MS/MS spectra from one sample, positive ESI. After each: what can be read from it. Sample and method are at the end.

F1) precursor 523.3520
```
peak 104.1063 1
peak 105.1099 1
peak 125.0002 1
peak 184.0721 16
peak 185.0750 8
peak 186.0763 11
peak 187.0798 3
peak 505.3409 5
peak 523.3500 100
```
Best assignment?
Ranked ion formulas (unconfirmed): C25H52N2O7P+, score 0.82. Top candidate: [M+H]+ of C25H51N2O7P. If C25H52N2O7P+: peaks explained: 505.3409 C25H50N2O6P+, 186.0763 C8H12NO4+, 184.0721 C5H15NO4P+, 125.0002 C2H6O4P+, 104.1063 C5H14NO+. Retention time: 1.2 min.

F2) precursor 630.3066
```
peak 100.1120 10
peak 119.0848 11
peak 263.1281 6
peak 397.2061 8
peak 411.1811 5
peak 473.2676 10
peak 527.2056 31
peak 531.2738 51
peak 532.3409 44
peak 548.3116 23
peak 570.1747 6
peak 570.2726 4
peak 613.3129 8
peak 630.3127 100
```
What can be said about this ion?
Small ions: 119.0848 C9H11+, 100.1120 C6H14N+. Retention time: 2.0 min.

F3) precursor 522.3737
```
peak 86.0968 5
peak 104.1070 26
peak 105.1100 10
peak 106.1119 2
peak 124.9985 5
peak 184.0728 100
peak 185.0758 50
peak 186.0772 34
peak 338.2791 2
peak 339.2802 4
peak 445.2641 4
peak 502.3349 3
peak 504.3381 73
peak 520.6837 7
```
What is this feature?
Small ions: 104.1070 C5H14NO+, 86.0968 C5H12N+. Often a marker: 104.1070 (choline); isomers are possible. Retention time: 1.4 min.

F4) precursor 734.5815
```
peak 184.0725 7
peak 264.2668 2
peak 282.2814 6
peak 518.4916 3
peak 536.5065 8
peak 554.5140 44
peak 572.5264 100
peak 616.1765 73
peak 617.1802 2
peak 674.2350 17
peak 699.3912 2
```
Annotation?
Neutral losses: C6H10O5 to 572.5264, C6H12O6 to 554.5140. Retention time: 5.8 min.

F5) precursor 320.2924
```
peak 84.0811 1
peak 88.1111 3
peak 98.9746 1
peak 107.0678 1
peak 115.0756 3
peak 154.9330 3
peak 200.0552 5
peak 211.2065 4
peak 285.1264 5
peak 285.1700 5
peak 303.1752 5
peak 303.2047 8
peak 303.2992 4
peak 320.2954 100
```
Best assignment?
Small ions: 115.0756 C6H11O2+, 88.1111 C5H14N+, 84.0811 C5H10N+. Retention time: 3.7 min.

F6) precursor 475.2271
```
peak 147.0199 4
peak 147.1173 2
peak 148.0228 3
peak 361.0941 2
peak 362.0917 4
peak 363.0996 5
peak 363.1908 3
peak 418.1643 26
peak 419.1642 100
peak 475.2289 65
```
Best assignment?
Ranked ion formulas (unconfirmed): C25H35N2O5S+, score 0.12. Retention time: 4.7 min.

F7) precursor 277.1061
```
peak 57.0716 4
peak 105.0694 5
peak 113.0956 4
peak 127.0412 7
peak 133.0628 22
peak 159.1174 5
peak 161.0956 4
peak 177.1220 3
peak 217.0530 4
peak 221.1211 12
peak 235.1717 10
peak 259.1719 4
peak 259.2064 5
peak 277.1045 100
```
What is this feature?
Tentative composition C15H17O5+. This scan alone may not settle the call. Retention time: 0.7 min.

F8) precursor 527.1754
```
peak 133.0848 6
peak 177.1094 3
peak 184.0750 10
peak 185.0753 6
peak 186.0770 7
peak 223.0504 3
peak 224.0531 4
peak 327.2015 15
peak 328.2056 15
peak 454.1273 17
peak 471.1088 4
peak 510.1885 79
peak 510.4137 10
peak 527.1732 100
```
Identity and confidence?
Tentative composition C23H38KO7P2+. Another ion of the same compound would help confirm this. Retention time: 2.1 min.

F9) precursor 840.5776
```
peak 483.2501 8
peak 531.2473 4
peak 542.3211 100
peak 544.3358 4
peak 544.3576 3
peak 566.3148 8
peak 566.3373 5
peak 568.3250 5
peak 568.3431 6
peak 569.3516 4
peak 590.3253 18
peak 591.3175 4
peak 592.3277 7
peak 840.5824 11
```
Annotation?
Tentative composition C46H83NO10P+. Retention time: 1.2 min.
Peak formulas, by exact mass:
- 568.3250 = C26H51NO10P+
- 542.3211 = C28H49NO7P+
- 483.2501 = C25H40O7P+

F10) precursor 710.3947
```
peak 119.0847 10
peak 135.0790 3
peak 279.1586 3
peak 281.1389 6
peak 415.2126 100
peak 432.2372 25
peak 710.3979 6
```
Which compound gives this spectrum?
Ranked ion formulas (unconfirmed): C40H56NO10+, score 0.10. Small ions: 119.0847 C9H11+. Retention time: 0.8 min.

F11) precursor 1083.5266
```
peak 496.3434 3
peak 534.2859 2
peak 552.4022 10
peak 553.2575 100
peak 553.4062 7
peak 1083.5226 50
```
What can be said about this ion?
Tentative composition C66H76NaO12+. Another ion of the same compound would help confirm this. Much of the strong signal is not assigned to this ion. Retention time: 2.2 min.

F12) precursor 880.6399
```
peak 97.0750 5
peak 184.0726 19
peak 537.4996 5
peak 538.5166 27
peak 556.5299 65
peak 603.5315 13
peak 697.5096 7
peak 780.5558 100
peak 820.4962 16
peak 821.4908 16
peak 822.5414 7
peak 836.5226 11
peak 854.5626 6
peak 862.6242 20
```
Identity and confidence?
Neutral losses: H2O to 862.6242, C12H20O10 to 556.5299. Small ions: 97.0750 C5H9N2+. Retention time: 5.7 min.

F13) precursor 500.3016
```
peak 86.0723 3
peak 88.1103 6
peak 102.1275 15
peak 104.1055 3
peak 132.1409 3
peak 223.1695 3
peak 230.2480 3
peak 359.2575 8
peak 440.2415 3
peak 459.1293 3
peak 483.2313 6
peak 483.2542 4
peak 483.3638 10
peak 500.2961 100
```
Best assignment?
Small ions: 102.1275 C6H16N+. Retention time: 0.9 min.

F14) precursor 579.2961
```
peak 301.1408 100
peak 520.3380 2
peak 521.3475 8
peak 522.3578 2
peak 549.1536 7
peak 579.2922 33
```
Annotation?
Composition C32H44NaO8+; not identified further. This scan alone may not settle the call. Retention time: 1.8 min.

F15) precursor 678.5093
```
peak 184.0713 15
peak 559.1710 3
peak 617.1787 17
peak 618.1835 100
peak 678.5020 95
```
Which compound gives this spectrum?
Composition C36H73NO8P+; not identified further. Much of the strong signal is not assigned to this ion. Retention time: 5.3 min.

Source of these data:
Organism or sample type: Mus musculus
Material: plasma
Time: 24 weeks of age
Strain: C57BL/6
Treatment: high-fat diet plus streptozotocin
Study: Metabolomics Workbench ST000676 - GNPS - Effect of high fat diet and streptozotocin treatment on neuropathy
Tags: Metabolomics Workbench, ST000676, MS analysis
